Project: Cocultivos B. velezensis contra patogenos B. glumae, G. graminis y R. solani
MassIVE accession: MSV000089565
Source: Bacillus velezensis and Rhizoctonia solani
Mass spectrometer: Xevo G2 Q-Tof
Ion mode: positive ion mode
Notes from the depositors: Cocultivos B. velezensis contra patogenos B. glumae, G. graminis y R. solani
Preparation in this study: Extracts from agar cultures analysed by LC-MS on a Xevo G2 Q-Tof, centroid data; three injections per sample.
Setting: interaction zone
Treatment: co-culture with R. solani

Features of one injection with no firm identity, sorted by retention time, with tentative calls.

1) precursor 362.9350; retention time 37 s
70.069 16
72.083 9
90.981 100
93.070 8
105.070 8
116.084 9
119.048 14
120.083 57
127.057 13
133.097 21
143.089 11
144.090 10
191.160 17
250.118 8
Low-mass fragments fit 133.097 C5H13N2O2+, 105.070 C8H9+, 93.070 C7H9+.

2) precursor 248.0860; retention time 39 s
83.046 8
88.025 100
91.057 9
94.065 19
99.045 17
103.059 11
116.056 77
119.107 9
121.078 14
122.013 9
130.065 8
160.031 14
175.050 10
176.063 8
Low-mass fragments fit 130.065 C9H8N+, 94.065 C6H8N+.

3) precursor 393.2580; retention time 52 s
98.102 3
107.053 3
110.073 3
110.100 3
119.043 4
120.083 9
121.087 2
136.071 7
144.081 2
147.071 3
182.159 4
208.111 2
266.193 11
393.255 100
No confident match or formula.
